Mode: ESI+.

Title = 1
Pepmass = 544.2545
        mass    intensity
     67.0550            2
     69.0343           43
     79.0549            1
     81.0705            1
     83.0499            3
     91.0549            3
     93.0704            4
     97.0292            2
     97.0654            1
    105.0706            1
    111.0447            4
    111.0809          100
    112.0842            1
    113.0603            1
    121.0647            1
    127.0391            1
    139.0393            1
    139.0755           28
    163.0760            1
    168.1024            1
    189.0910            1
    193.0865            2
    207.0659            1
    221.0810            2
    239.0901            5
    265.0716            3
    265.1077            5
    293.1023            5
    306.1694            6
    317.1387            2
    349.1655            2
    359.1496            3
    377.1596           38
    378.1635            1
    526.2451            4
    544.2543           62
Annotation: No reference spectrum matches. No formula scored well. Small ions: 139.0755 C8H11O2+, 111.0809 C7H11O+. Collision energy 27.5.

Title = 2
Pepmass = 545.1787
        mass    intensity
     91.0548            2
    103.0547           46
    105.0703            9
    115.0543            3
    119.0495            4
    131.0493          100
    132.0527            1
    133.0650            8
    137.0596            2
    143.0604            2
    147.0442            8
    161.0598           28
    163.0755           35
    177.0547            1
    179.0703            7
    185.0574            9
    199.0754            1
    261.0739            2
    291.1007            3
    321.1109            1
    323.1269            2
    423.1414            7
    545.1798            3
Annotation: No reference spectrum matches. Candidate ion formulas, none certain: C29H30NaO9+, score 0.15. Small ions: 105.0703 C8H9+, 103.0547 C8H7+. Collision energy 27.5.

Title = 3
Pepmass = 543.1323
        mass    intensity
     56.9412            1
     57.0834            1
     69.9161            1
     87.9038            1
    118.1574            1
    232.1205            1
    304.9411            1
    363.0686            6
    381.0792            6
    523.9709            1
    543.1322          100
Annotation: Ion formula probably C21H28NaO15+. Collision energy 27.5.
Peak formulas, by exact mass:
- 543.1322 = precursor
- 381.0792 = C15H18NaO10+
- 363.0686 = C15H16NaO9+

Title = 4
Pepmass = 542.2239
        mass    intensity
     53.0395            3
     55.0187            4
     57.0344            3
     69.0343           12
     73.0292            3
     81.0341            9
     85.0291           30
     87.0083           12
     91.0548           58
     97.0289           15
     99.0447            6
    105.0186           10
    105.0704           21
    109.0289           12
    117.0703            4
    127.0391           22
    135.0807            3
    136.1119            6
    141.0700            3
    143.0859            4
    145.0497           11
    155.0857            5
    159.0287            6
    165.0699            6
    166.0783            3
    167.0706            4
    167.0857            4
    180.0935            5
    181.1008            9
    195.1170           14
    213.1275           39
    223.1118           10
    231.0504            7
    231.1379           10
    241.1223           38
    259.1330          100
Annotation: Ion formula probably C25H36NO12+. Collision energy 27.5.
Peak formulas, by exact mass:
- 259.1330 = C16H19O3+
- 241.1223 = C16H17O2+
- 231.1379 = C15H19O2+
- 231.0504 = C9H11O7+
- 223.1118 = C16H15O+
- 213.1275 = C15H17O+
- 195.1170 = C15H15+
- 181.1008 = C14H13+
- 167.0706 = C9H11O3+
- 165.0699 = C13H9+
- 159.0287 = C6H7O5+
- 155.0857 = C12H11+
- 145.0497 = C6H9O4+
- 127.0391 = C6H7O3+
- 117.0703 = C9H9+
- 109.0289 = C6H5O2+
- 105.0704 = C8H9+
- 105.0186 = C3H5O4+
- 99.0447 = C5H7O2+
- 97.0289 = C5H5O2+
- 91.0548 = C7H7+
- 87.0083 = C3H3O3+
- 85.0291 = C4H5O2+
- 81.0341 = C5H5O+
- 69.0343 = C4H5O+

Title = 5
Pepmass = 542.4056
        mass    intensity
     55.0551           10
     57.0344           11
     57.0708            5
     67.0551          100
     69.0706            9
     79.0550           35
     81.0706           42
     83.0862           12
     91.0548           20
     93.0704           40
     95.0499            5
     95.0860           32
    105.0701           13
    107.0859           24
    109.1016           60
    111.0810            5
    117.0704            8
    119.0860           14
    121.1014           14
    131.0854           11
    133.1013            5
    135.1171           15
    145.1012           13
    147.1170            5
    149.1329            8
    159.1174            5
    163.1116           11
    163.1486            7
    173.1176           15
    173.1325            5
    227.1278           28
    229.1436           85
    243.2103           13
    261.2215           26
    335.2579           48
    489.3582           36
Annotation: Ion formula probably C30H56NO7+. Collision energy 27.5.
Peak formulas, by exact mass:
- 489.3582 = C30H49O5+ (2 H2O + NH3 lost)
- 335.2579 = C21H35O3+
- 261.2215 = C18H29O+
- 243.2103 = C18H27+
- 229.1436 = C12H21O4+
- 227.1278 = C12H19O4+
- 173.1325 = C13H17+
- 173.1176 = C9H17O3+
- 163.1486 = C12H19+
- 163.1116 = C11H15O+
- 159.1174 = C12H15+
- 149.1329 = C11H17+
- 147.1170 = C11H15+
- 145.1012 = C11H13+
- 135.1171 = C10H15+
- 133.1013 = C10H13+
- 131.0854 = C10H11+
- 121.1014 = C9H13+
- 119.0860 = C9H11+
- 117.0704 = C9H9+
- 111.0810 = C7H11O+
- 109.1016 = C8H13+
- 107.0859 = C8H11+
- 105.0701 = C8H9+
- 95.0860 = C7H11+
- 95.0499 = C6H7O+
- 93.0704 = C7H9+
- 91.0548 = C7H7+
- 83.0862 = C6H11+
- 81.0706 = C6H9+
- 79.0550 = C6H7+
- 69.0706 = C5H9+
- 67.0551 = C5H7+
- 57.0708 = C4H9+
- 57.0344 = C3H5O+
- 55.0551 = C4H7+

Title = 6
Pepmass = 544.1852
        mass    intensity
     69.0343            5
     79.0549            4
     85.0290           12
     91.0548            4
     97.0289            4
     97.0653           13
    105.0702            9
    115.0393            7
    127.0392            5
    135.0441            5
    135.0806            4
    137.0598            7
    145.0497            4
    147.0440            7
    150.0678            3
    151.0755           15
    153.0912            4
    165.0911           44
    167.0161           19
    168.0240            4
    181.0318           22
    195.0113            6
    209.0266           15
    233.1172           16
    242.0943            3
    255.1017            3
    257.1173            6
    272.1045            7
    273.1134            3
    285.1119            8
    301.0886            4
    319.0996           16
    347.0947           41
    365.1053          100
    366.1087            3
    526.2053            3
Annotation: Ion formula probably C24H34NO11S+. Collision energy 27.5.
Peak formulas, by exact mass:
- 365.1053 = C18H21O6S+
- 347.0947 = C18H19O5S+
- 319.0996 = C17H19O4S+
- 301.0886 = C17H17O3S+
- 285.1119 = C17H17O4+
- 257.1173 = C16H17O3+
- 233.1172 = C14H17O3+
- 209.0266 = C10H9O3S+
- 195.0113 = C9H7O3S+
- 181.0318 = C9H9O2S+
- 167.0161 = C8H7O2S+
- 165.0911 = C10H13O2+
- 151.0755 = C9H11O2+
- 147.0440 = C9H7O2+
- 145.0497 = C6H9O4+
- 137.0598 = C8H9O2+
- 135.0806 = C9H11O+
- 135.0441 = C8H7O2+
- 127.0392 = C6H7O3+
- 115.0393 = C5H7O3+
- 105.0702 = C8H9+
- 97.0653 = C6H9O+
- 97.0289 = C5H5O2+
- 85.0290 = C4H5O2+
- 79.0549 = C6H7+
- 69.0343 = C4H5O+

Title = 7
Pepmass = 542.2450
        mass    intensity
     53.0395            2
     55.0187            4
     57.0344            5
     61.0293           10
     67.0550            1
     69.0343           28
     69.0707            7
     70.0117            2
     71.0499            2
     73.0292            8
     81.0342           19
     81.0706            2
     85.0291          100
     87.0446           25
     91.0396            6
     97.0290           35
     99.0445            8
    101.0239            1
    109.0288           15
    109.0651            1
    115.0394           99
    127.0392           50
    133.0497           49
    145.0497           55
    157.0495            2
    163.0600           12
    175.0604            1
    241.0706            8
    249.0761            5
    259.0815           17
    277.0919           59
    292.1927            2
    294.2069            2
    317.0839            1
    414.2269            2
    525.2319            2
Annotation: Ion formula probably C22H40NO14+. Collision energy 27.5.
Peak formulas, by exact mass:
- 277.0919 = C11H17O8+
- 259.0815 = C11H15O7+
- 249.0761 = C13H13O5+
- 241.0706 = C11H13O6+
- 163.0600 = C6H11O5+
- 145.0497 = C6H9O4+
- 133.0497 = C5H9O4+
- 127.0392 = C6H7O3+
- 115.0394 = C5H7O3+
- 109.0288 = C6H5O2+
- 99.0445 = C5H7O2+
- 97.0290 = C5H5O2+
- 91.0396 = C3H7O3+
- 87.0446 = C4H7O2+
- 85.0291 = C4H5O2+
- 81.0342 = C5H5O+
- 73.0292 = C3H5O2+
- 69.0707 = C5H9+
- 69.0343 = C4H5O+
- 61.0293 = C2H5O2+
- 57.0344 = C3H5O+

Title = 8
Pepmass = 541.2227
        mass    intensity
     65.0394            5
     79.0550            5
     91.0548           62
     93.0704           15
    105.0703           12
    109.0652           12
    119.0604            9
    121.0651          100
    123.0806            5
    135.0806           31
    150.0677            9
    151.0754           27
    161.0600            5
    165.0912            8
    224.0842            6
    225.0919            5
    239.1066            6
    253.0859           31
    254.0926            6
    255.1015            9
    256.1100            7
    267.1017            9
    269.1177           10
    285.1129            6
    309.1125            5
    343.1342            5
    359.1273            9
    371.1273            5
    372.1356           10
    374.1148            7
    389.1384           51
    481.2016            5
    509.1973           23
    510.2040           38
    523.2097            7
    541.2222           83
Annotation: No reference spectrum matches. Candidate ion formulas, none certain: C33H33O7+, score 0.90. If C33H33O7+: main product ions: 509.1973 C32H29O6+, 481.2016 C31H29O5+, 389.1384 C24H21O5+, 371.1273 C24H19O4+, 359.1273 C23H19O4+, 343.1342 C23H19O3+, 309.1125 C19H17O4+, 285.1129 C17H17O4+, 269.1177 C17H17O3+, 267.1017 C17H15O3+, 255.1015 C16H15O3+, 253.0859 C16H13O3+, 239.1066 C16H15O2+, 225.0919 C15H13O2+, 165.0912 C10H13O2+, 161.0600 C10H9O2+, 151.0754 C9H11O2+, 135.0806 C9H11O+, 123.0806 C8H11O+, 121.0651 C8H9O+, 109.0652 C7H9O+, 105.0703 C8H9+, 93.0704 C7H9+, 91.0548 C7H7+, 79.0550 C6H7+, 65.0394 C5H5+. Precursor loses CH4O to 509.1973. Collision energy 27.5.

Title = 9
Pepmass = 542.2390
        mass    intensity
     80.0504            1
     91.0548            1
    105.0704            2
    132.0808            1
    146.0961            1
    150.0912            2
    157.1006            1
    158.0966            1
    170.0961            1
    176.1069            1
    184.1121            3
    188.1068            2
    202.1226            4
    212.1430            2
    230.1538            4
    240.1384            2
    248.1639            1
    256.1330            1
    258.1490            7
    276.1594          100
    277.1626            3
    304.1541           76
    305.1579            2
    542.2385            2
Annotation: Ion formula probably C29H36NO9+. Collision energy 27.5.
Peak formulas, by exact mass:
- 542.2385 = precursor
- 304.1541 = C17H22NO4+
- 276.1594 = C16H22NO3+
- 258.1490 = C16H20NO2+

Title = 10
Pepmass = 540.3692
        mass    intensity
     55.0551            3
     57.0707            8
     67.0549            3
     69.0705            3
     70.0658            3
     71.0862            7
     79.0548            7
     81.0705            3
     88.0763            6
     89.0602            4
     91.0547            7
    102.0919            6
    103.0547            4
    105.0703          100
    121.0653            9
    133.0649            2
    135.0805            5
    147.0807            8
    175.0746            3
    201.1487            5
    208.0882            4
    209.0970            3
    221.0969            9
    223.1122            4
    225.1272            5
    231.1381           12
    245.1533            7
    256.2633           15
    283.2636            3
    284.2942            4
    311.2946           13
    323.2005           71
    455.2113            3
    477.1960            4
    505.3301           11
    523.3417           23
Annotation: Ion formula probably C33H50NO5+. Collision energy 27.5.
Peak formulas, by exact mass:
- 523.3417 = C33H47O5+ (NH3 lost)
- 505.3301 = C33H45O4+ (H2O + NH3 lost)
- 323.2005 = C22H27O2+
- 311.2946 = C20H39O2+
- 256.2633 = C16H34NO+
- 245.1533 = C16H21O2+
- 231.1381 = C15H19O2+
- 225.1272 = C16H17O+
- 221.0969 = C16H13O+
- 201.1487 = C11H21O3+
- 147.0807 = C10H11O+
- 135.0805 = C9H11O+
- 121.0653 = C8H9O+
- 105.0703 = C8H9+
- 102.0919 = C5H12NO+
- 91.0547 = C7H7+
- 88.0763 = C4H10NO+
- 79.0548 = C6H7+
- 71.0862 = C5H11+
- 57.0707 = C4H9+

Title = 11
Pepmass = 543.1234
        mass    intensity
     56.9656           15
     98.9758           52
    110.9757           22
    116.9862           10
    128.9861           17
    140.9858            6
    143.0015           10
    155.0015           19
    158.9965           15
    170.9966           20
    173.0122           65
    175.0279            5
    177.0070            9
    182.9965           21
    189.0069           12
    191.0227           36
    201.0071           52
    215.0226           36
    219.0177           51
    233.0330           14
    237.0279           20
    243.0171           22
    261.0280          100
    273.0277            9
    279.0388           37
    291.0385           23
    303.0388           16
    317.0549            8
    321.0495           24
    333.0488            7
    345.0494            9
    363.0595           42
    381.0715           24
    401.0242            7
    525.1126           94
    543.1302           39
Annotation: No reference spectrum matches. No formula scored well. Precursor loses H2O to 525.1126, C6H10O5 to 381.0715, C6H12O6 to 363.0595, C12H20O10 to 219.0177. Collision energy 27.5.

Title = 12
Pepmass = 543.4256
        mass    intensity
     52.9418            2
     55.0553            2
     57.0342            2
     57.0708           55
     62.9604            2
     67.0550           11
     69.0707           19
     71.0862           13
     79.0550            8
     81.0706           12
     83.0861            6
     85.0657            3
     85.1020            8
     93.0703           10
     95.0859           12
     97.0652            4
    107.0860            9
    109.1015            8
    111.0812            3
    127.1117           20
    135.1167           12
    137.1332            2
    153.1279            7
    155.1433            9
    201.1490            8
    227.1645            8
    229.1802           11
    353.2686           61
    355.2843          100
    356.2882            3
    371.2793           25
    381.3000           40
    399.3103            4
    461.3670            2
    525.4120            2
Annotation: Ion C31H59O7+, likely [M+H]+ of C31H58O7; structure open. Collision energy 27.5.
Peak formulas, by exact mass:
- 399.3103 = C23H43O5+
- 381.3000 = C23H41O4+
- 371.2793 = C21H39O5+
- 355.2843 = C21H39O4+
- 353.2686 = C21H37O4+
- 229.1802 = C13H25O3+
- 227.1645 = C13H23O3+
- 201.1490 = C11H21O3+
- 155.1433 = C10H19O+
- 153.1279 = C10H17O+
- 135.1167 = C10H15+
- 127.1117 = C8H15O+
- 109.1015 = C8H13+
- 107.0860 = C8H11+
- 95.0859 = C7H11+
- 93.0703 = C7H9+
- 85.1020 = C6H13+
- 83.0861 = C6H11+
- 81.0706 = C6H9+
- 79.0550 = C6H7+
- 71.0862 = C5H11+
- 69.0707 = C5H9+
- 67.0550 = C5H7+
- 57.0708 = C4H9+

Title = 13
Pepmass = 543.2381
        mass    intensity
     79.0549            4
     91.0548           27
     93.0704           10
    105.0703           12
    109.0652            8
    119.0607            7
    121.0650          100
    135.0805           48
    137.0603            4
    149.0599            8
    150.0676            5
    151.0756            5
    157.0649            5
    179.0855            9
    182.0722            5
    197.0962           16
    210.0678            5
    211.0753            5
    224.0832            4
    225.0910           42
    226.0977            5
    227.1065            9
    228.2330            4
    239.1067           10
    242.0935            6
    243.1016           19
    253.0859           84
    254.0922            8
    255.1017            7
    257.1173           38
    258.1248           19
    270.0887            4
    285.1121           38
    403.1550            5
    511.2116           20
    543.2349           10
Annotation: Ion formula probably C33H35O7+. Collision energy 27.5.
Peak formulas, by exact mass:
- 543.2349 = precursor
- 511.2116 = C32H31O6+ (CH4O lost)
- 403.1550 = C25H23O5+
- 285.1121 = C17H17O4+
- 258.1248 = C16H18O3+•
- 257.1173 = C16H17O3+
- 255.1017 = C16H15O3+
- 253.0859 = C16H13O3+
- 243.1016 = C15H15O3+
- 239.1067 = C16H15O2+
- 227.1065 = C15H15O2+
- 225.0910 = C15H13O2+
- 211.0753 = C14H11O2+
- 197.0962 = C14H13O+
- 179.0855 = C14H11+
- 157.0649 = C11H9O+
- 151.0756 = C9H11O2+
- 149.0599 = C9H9O2+
- 137.0603 = C8H9O2+
- 135.0805 = C9H11O+
- 121.0650 = C8H9O+
- 109.0652 = C7H9O+
- 105.0703 = C8H9+
- 93.0704 = C7H9+
- 91.0548 = C7H7+

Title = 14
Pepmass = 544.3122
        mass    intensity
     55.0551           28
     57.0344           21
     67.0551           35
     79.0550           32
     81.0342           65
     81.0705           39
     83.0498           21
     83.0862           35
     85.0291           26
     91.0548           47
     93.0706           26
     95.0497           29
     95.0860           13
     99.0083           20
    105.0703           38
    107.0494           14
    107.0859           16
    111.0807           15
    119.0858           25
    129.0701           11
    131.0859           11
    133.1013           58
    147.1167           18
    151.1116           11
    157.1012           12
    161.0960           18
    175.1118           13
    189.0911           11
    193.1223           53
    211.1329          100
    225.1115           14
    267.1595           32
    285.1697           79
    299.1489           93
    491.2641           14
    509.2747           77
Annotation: Ion formula probably C27H46NO10+. Collision energy 27.5.
Peak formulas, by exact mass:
- 509.2747 = C27H41O9+ (H2O + NH3 lost)
- 491.2641 = C27H39O8+ (2 H2O + NH3 lost)
- 299.1489 = C15H23O6+
- 285.1697 = C15H25O5+
- 267.1595 = C15H23O4+
- 225.1115 = C12H17O4+
- 211.1329 = C12H19O3+
- 193.1223 = C12H17O2+
- 189.0911 = C12H13O2+
- 175.1118 = C12H15O+
- 161.0960 = C11H13O+
- 157.1012 = C12H13+
- 151.1116 = C10H15O+
- 147.1167 = C11H15+
- 133.1013 = C10H13+
- 131.0859 = C10H11+
- 129.0701 = C10H9+
- 119.0858 = C9H11+
- 111.0807 = C7H11O+
- 107.0859 = C8H11+
- 107.0494 = C7H7O+
- 105.0703 = C8H9+
- 99.0083 = C4H3O3+
- 95.0860 = C7H11+
- 95.0497 = C6H7O+
- 93.0706 = C7H9+
- 91.0548 = C7H7+
- 85.0291 = C4H5O2+
- 83.0862 = C6H11+
- 83.0498 = C5H7O+
- 81.0705 = C6H9+
- 81.0342 = C5H5O+
- 79.0550 = C6H7+
- 67.0551 = C5H7+
- 57.0344 = C3H5O+
- 55.0551 = C4H7+

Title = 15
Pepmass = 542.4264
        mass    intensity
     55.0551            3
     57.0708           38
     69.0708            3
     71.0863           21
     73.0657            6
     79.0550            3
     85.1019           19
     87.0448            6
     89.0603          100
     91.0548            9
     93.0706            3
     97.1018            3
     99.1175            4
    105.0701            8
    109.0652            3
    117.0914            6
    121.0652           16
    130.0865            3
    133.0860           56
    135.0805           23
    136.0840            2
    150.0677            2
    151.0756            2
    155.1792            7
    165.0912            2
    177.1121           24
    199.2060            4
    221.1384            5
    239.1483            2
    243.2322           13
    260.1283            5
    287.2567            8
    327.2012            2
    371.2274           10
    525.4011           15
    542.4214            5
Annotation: Tentatively CCCCCCCCCCCOCCOCCOCCOCCOCCOCCOCCOCCO or a related isomer (C27H56O9, [M+NH4]+). Class: Organooxygen compounds. Collision energy 27.5.
Possible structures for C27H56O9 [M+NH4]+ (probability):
- CCCCCCCCCCCOCCOCCOCCOCCOCCOCCOCCOCCO, p=58%
- none of these, p=42%
Peak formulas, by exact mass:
- 542.4214 = precursor
- 525.4011 = C27H57O9+ (NH3 lost)
- 371.2274 = C16H35O9+
- 243.2322 = C15H31O2+
- 221.1384 = C10H21O5+
- 199.2060 = C13H27O+
- 177.1121 = C8H17O4+
- 155.1792 = C11H23+
- 135.0805 = C9H11O+
- 133.0860 = C6H13O3+
- 121.0652 = C8H9O+
- 117.0914 = C6H13O2+
- 105.0701 = C8H9+
- 99.1175 = C7H15+
- 91.0548 = C7H7+
- 89.0603 = C4H9O2+
- 87.0448 = C4H7O2+
- 85.1019 = C6H13+
- 73.0657 = C4H9O+
- 71.0863 = C5H11+
- 57.0708 = C4H9+

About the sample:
Source given for the study: Stemona japonica
Instrument: Q Exactive
Study: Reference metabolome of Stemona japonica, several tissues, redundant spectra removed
